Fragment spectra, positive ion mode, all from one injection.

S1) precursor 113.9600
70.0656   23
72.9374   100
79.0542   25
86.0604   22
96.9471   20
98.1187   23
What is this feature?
Likely inorganic or metal-containing ion. A better scan would help confirm this. It comes off at 11.0 min.

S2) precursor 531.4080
57.0703   13 <C4H9+>
71.0859   24 <C5H11+>
73.0288   8 <C3H5O2+>
85.1010   9 <C6H13+>
105.0007   100 <C3H5O2S+>
132.9743   6
156.8705   7
Which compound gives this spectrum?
Best ion formula, uncertain: C30H59O5S+. Likely class: Carboxylic acids and derivatives. It comes off at 11.3 min.
Chance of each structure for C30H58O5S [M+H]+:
Didodecyl 3,3'-sulphinylbispropionate, CCCCCCCCCCCCOC(=O)CC[S+]([O-])CCC(=O)OCCCCCCCCCCCC, p=0.28
CCCCCCCCCCCCOC(=O)CCSCCC(=O)OCCCCCCCCCCCCO (in silico), p=0.03
something else, p=0.69

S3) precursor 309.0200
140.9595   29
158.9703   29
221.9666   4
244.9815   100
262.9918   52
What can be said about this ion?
Likely inorganic or metal-containing ion. It comes off at 11.4 min.

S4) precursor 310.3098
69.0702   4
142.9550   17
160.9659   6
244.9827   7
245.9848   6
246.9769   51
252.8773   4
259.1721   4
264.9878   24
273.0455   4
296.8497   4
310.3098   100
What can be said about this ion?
Ion formula C20H40NO+; adduct and structure open. A better scan would help confirm this. It comes off at 11.3 min.

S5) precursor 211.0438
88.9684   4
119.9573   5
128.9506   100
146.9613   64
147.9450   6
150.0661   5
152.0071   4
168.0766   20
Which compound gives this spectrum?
Likely inorganic or metal-containing ion. It comes off at 11.1 min.

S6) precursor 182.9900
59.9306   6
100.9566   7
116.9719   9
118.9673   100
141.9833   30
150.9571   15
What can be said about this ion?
Likely inorganic or metal-containing ion. It comes off at 11.1 min.

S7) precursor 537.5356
281.2955   30 <C18H37N2+>
282.2786   100 <C18H36NO+>
282.3080   5
283.2829   16
299.3034   22
Annotation?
Tentatively N-[2-(hexadecanoylamino)ethyl]hexadecanamide, CCCCCCCCCCCCCCCC(=O)NCCNC(=O)CCCCCCCCCCCCCCC or a related isomer (C34H68N2O2, [M+H]+). Likely class: Fatty Acyls. A better scan would help confirm this. It comes off at 11.2 min.
Chance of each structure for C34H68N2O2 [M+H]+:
N-[2-(hexadecanoylamino)ethyl]hexadecanamide, CCCCCCCCCCCCCCCC(=O)NCCNC(=O)CCCCCCCCCCCCCCC, p=0.68
2-hexyl-N-[2-(2-hexyldecanoylamino)ethyl]decanamide, CCCCCCCCC(CCCCCC)C(=O)NCCNC(=O)C(CCCCCC)CCCCCCCC, p=0.04
something else, p=0.28

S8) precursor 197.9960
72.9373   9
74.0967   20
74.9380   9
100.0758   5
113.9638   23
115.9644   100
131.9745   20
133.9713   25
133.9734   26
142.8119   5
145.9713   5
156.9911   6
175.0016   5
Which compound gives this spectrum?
Likely inorganic or metal-containing ion. It comes off at 11.1 min.

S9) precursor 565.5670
281.2950   29 <C18H37N2+>
282.2787   100 <C18H36NO+>
283.2823   8
299.3054   20 <C18H39N2O+>
309.3260   28 <C20H41N2+>
310.3097   97 <C20H40NO+>
311.3134   9
327.3369   19 <C20H43N2O+>
565.5668   5 <precursor>
What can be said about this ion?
Tentatively N-[2-(hexadecanoylamino)ethyl]octadecanamide, CCCCCCCCCCCCCCCCCC(=O)NCCNC(=O)CCCCCCCCCCCCCCC or a related isomer (C36H72N2O2, [M+H]+). Likely class: Fatty Acyls. It comes off at 11.4 min.
Chance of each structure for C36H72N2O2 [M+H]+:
N-[2-(hexadecanoylamino)ethyl]octadecanamide, CCCCCCCCCCCCCCCCCC(=O)NCCNC(=O)CCCCCCCCCCCCCCC, p=0.43
something else, p=0.57

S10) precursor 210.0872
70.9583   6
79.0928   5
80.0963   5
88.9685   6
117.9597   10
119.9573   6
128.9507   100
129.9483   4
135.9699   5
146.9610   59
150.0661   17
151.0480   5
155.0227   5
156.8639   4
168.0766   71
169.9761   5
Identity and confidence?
C9H12N3O3+; most likely C9H11N3O3 as [M+H]+. No structure assigned. Some main peaks are unassigned, so the spectrum may be mixed. It comes off at 11.1 min.

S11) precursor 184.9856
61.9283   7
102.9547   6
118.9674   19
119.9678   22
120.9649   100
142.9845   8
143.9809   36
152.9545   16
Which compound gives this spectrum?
Likely inorganic or metal-containing ion. It comes off at 11.2 min.

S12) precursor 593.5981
65.8983   4
126.1512   4
174.0044   5
244.1132   5
299.8582   5
309.3254   32 <C20H41N2+>
310.3101   100 <C20H40NO+>
311.3133   9
327.3366   24 <C20H43N2O+>
Annotation?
Tentatively CCCCCCCCCCCCCCCCCC(=O)NCCNC(=O)CCCCCCCCCCCCCCCCC or a related isomer (C38H76N2O2, [M+H]+). Likely class: Fatty Acyls. It comes off at 11.5 min.
Chance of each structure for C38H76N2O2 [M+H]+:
CCCCCCCCCCCCCCCCCC(=O)NCCNC(=O)CCCCCCCCCCCCCCCCC, p=0.44
something else, p=0.56

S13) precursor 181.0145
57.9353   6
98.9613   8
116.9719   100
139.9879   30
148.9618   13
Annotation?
Likely inorganic or metal-containing ion. It comes off at 11.3 min.

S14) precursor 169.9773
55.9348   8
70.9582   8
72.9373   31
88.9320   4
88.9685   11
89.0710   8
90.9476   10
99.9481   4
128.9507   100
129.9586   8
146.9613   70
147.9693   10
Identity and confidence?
Likely inorganic or metal-containing ion. It comes off at 11.1 min.

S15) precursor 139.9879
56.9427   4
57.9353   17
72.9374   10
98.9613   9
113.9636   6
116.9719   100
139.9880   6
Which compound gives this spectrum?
Likely inorganic or metal-containing ion. It comes off at 11.1 min.

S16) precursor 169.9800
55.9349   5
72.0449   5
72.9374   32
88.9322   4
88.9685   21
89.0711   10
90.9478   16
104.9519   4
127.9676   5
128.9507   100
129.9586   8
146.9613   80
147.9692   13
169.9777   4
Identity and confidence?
Likely inorganic or metal-containing ion. It comes off at 11.2 min.

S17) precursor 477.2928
57.0704   49 <C4H9+>
91.0543   6 <C7H7+>
129.1708   5
224.1908   5
228.9852   5
237.7378   5
253.0426   100 <C12H11FO3P+>
309.1040   76 <C16H19FO3P+ (C12H24 lost)>
365.1683   77 <C20H27FO3P+ (C8H16 lost)>
366.1681   6
401.2544   5
Which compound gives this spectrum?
Best ion formula, uncertain: C28H43FO3P+. It comes off at 11.1 min.
Chance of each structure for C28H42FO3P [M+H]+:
CC(C)(C)c1ccc(OP(=O)(F)Oc2ccc(C(C)(C)C)cc2C(C)(C)C)c(C(C)(C)C)c1, p=0.31
something else, p=0.69

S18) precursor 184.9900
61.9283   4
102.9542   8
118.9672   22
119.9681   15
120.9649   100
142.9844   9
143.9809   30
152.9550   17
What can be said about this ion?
Likely inorganic or metal-containing ion. It comes off at 11.4 min.

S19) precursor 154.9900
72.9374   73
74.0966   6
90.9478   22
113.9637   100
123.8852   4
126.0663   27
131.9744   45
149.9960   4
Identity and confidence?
Likely inorganic or metal-containing ion. It comes off at 11.2 min.

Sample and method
Acquired on: Q Exactive
Sample: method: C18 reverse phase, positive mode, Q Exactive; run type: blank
Data set: CMI - SEED - Cecum Metabolomics
Keywords: rat, cecum, SEED, CMI
Accession: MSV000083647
